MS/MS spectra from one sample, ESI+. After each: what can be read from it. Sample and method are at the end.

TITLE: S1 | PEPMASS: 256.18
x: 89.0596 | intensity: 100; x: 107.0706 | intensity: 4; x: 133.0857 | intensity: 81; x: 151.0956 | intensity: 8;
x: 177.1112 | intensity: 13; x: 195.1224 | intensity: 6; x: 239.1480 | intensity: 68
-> Not annotated. Eluted at 268 s.

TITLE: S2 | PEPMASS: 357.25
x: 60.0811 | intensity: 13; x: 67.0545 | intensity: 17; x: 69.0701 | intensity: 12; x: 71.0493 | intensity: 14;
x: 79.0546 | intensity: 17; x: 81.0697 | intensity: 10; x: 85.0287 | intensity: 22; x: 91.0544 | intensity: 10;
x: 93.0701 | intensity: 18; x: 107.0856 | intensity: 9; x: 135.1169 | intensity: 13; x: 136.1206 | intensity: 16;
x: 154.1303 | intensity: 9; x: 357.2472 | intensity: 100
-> Low-mass fragments fit 135.1169 C10H15+, 107.0856 C8H11+, 93.0701 C7H9+, 91.0544 C7H7+, 85.0287 C4H5O2+, 81.0697 C6H9+, 79.0546 C6H7+, 71.0493 C4H7O+, 69.0701 C5H9+, 67.0545 C5H7+, 60.0811 C3H10N+. Eluted at 268 s.

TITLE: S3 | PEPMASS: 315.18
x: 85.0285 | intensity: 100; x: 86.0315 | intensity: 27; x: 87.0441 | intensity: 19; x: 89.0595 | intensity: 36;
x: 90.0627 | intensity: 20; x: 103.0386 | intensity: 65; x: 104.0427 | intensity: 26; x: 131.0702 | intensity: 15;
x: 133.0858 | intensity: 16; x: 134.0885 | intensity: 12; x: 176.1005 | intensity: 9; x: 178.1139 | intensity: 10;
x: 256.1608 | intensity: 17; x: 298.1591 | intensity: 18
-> Low-mass fragments fit 133.0858 C6H13O3+, 131.0702 C6H11O3+, 103.0386 C4H7O3+, 89.0595 C4H9O2+, 87.0441 C4H7O2+, 85.0285 C4H5O2+. Eluted at 269 s.

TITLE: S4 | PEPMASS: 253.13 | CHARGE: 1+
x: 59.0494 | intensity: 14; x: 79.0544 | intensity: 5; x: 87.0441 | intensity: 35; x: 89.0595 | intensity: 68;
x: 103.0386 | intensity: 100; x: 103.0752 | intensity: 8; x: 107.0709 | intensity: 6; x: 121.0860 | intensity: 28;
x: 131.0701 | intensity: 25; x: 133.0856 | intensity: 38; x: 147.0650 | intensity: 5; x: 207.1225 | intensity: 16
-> Low-mass fragments fit 133.0856 C6H13O3+, 131.0701 C6H11O3+, 121.0860 C5H13O3+, 103.0752 C5H11O2+, 103.0386 C4H7O3+, 89.0595 C4H9O2+, 87.0441 C4H7O2+, 59.0494 C3H7O+. Eluted at 272 s.

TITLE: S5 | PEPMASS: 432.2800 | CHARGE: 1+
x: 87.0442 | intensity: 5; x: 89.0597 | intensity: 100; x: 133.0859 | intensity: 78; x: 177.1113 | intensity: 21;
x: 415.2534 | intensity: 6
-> Low-mass fragments fit 133.0859 C6H13O3+, 89.0597 C4H9O2+, 87.0442 C4H7O2+. Eluted at 275 s.

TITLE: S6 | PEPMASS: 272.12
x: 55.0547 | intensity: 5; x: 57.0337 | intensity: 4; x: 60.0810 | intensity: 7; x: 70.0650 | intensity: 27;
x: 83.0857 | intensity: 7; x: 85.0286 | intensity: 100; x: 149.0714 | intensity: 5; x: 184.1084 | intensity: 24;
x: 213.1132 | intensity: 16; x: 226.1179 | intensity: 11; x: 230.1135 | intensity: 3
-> Low-mass fragments fit 85.0286 C4H5O2+, 70.0650 C4H8N+, 60.0810 C3H10N+. Eluted at 282 s.

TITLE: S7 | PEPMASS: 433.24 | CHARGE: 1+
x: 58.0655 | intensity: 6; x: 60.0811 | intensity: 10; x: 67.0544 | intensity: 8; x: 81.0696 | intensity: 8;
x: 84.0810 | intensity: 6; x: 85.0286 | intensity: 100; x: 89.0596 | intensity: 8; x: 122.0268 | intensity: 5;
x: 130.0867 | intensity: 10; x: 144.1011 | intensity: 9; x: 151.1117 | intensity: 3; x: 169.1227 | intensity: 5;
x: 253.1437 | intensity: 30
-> Low-mass fragments fit 130.0867 C6H12NO2+, 89.0596 C4H9O2+, 85.0286 C4H5O2+, 84.0810 C5H10N+, 81.0696 C6H9+, 67.0544 C5H7+, 60.0811 C3H10N+, 58.0655 C3H8N+. Eluted at 287 s.

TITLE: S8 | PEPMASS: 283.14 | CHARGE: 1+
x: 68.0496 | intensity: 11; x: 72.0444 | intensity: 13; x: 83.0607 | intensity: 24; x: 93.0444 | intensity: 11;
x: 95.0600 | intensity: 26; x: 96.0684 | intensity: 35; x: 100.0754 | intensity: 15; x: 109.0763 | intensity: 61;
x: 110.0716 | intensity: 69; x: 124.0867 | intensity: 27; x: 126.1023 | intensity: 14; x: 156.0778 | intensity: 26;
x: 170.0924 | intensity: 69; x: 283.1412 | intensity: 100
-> Low-mass fragments fit 170.0924 C7H12N3O2+, 126.1023 C6H12N3+, 124.0867 C6H10N3+, 110.0716 C5H8N3+, 109.0763 C6H9N2+, 100.0754 C5H10NO+, 95.0600 C5H7N2+, 93.0444 C5H5N2+, 83.0607 C4H7N2+, 72.0444 C3H6NO+, 68.0496 C4H6N+. Eluted at 321 s.

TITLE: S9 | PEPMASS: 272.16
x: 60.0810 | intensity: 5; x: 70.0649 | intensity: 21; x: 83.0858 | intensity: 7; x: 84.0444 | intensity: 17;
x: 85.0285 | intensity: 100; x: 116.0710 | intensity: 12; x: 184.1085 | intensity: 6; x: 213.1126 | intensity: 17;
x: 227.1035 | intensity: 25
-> Low-mass fragments fit 116.0710 C5H10NO2+, 85.0285 C4H5O2+, 84.0444 C4H6NO+, 83.0858 C6H11+, 70.0649 C4H8N+, 60.0810 C3H10N+. Eluted at 324 s.

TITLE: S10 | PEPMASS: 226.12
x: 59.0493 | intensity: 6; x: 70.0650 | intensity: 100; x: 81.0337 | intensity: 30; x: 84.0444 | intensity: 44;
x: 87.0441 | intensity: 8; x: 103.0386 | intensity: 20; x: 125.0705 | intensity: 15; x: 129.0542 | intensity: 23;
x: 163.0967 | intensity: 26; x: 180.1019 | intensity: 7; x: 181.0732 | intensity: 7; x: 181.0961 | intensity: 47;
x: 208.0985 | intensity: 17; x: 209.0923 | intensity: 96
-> Low-mass fragments fit 129.0542 C6H9O3+, 125.0705 C6H9N2O+, 103.0386 C4H7O3+, 87.0441 C4H7O2+, 84.0444 C4H6NO+, 81.0337 C5H5O+, 70.0650 C4H8N+, 59.0493 C3H7O+. Eluted at 334 s.

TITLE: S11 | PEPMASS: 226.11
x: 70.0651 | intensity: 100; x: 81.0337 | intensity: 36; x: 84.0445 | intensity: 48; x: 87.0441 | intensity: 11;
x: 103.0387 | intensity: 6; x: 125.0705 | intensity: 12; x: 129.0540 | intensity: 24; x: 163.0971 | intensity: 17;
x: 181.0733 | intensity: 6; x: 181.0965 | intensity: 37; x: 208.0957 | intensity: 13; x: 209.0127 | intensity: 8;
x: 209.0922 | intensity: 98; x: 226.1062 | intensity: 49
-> Low-mass fragments fit 70.0651 C4H8N+. Eluted at 336 s.

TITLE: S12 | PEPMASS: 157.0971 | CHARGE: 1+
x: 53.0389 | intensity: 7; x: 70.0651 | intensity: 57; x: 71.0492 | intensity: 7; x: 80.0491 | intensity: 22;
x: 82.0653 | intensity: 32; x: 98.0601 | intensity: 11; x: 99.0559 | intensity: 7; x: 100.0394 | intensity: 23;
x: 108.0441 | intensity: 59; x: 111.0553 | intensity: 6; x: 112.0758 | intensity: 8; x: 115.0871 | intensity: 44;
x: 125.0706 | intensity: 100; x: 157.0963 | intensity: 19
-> Low-mass fragments fit 125.0706 C6H9N2O+, 112.0758 C6H10NO+, 111.0553 C5H7N2O+, 100.0394 C4H6NO2+, 98.0601 C5H8NO+, 82.0653 C5H8N+, 80.0491 C5H6N+, 71.0492 C4H7O+, 70.0651 C4H8N+, 53.0389 C4H5+. Eluted at 369 s.

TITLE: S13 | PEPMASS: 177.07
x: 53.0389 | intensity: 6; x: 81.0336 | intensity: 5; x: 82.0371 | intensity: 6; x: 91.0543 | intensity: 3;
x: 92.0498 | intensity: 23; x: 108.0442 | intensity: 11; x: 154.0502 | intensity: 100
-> Low-mass fragments fit 53.0389 C4H5+. Eluted at 379 s.

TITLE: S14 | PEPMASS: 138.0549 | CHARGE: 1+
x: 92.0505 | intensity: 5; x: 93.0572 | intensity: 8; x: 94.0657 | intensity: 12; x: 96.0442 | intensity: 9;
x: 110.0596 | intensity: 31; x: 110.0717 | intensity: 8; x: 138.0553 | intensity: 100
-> Low-mass fragments fit 110.0596 C6H8NO+, 96.0442 C5H6NO+. Eluted at 392 s.

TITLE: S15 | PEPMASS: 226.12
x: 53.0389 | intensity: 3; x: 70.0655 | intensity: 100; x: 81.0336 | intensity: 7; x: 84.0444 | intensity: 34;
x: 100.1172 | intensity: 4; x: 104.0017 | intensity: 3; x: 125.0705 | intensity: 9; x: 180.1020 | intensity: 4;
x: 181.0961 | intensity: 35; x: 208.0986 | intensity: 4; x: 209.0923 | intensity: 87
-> Low-mass fragments fit 125.0705 C6H9N2O+, 84.0444 C4H6NO+, 81.0336 C5H5O+, 70.0655 C4H8N+. Eluted at 406 s.

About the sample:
Source: Homo sapiens
Instrument: Q Exactive
Smoking: ExSmoker
Method: pHILIC, Q Exactive, positive mode MS/MS
Clinical group: resistant hypertension patients
Extract: chloroform/methanol/water (1:3:1)
Material: urine
Dataset: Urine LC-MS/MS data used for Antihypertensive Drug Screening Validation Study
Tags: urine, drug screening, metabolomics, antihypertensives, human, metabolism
